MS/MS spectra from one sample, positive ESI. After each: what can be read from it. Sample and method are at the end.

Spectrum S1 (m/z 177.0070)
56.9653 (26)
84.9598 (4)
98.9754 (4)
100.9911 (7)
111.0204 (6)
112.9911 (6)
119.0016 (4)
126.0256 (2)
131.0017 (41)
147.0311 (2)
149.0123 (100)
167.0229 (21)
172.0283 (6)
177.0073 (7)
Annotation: Reads as calcium adduct ion (CaC4H9O5+). Estimated probability 0.97. Eluted at 0.2 min.

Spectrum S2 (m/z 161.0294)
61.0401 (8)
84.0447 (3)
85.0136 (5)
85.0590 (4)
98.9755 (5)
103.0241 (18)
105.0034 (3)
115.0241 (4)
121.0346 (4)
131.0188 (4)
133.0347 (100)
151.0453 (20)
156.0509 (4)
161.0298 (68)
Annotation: Reads as magnesium adduct ion (MgC4H9O5+). This scan alone may not settle the call. Estimated probability 0.92. Eluted at 0.3 min.

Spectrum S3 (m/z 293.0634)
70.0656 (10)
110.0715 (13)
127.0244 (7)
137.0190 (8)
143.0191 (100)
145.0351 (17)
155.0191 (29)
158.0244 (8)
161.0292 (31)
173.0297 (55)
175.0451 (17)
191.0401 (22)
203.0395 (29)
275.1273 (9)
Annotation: Low-mass fragments fit 110.0715 C5H8N3+, 70.0656 C4H8N+. Eluted at 0.3 min.

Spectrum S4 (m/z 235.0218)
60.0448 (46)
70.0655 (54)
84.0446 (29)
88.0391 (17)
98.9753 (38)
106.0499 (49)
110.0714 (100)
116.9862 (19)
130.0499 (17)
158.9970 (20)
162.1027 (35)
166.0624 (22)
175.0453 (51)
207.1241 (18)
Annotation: Low-mass fragments fit 130.0499 C5H8NO3+, 106.0499 C3H8NO3+, 88.0391 C3H6NO2+, 84.0446 C4H6NO+, 60.0448 C2H6NO+. Eluted at 0.3 min.

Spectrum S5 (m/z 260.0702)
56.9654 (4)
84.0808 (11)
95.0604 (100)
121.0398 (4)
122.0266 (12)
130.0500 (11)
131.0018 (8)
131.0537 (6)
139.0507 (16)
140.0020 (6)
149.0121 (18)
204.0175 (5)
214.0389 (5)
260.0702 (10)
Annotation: Best ion formula, uncertain: C9H14N3O4S+. Estimated probability 0.61. Eluted at 0.3 min.
Peak formulas, by exact mass: 84.0808 C5H10N+ | 95.0604 C5H7N2+ | 121.0398 C6H5N2O+ | 122.0266 C3H8NO2S+ | 130.0500 C5H8NO3+ | 131.0537 C6H11OS+ | 139.0507 C6H7N2O2+ | 140.0020 C2H6NO4S+ | 260.0702 C9H14N3O4S+ (precursor)
Possible structures for C9H13N3O4S [M+H]+ (probability): NC(CSC(CC(=O)O)c1c[nH]cn1)C(=O)O (49%) | not listed (51%)

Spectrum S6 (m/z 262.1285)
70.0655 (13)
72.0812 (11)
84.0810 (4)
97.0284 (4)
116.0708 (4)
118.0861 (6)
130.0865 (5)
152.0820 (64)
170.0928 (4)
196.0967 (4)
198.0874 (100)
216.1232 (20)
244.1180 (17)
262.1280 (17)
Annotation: Best ion formula, uncertain: C11H20NO6+. Eluted at 0.3 min.

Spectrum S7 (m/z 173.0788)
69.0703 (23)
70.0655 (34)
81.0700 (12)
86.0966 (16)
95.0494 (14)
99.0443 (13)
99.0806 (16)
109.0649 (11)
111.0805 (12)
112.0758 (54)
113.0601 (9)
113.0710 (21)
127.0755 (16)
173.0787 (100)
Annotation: Low-mass fragments fit 113.0710 C5H9N2O+, 99.0443 C5H7O2+, 70.0655 C4H8N+. Eluted at 0.4 min.

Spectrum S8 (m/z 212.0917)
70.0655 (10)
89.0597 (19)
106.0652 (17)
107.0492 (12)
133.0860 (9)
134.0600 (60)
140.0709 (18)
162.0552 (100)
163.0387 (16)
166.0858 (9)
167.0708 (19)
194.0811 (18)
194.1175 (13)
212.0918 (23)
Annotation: [M+H]+ of C10H13NO4; best candidate, uncertain: 2-amino-1-(4-hydroxy-3,5-dimethoxyphenyl)ethanone, COc1cc(C(=O)CN)cc(OC)c1O. Estimated probability 0.53. Eluted at 0.4 min.
Peak formulas, by exact mass: 70.0655 C4H8N+ | 89.0597 C4H9O2+ | 106.0652 C7H8N+ | 107.0492 C7H7O+ | 134.0600 C8H8NO+ | 140.0709 C7H10NO2+ | 162.0552 C9H8NO2+ | 163.0387 C9H7O3+ | 166.0858 C9H12NO2+ | 167.0708 C9H11O3+ | 194.0811 C10H12NO3+ | 212.0918 C10H14NO4+ (precursor)
Possible structures for C10H13NO4 [M+H]+ (probability): 2-amino-1-(4-hydroxy-3,5-dimethoxyphenyl)ethanone, COc1cc(C(=O)CN)cc(OC)c1O (53%) | not listed (47%)

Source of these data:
Species: Homo sapiens
Mass spectrometer: Q Exactive
Run details: material: skin swab
Study: Pharm vs Control Skin study
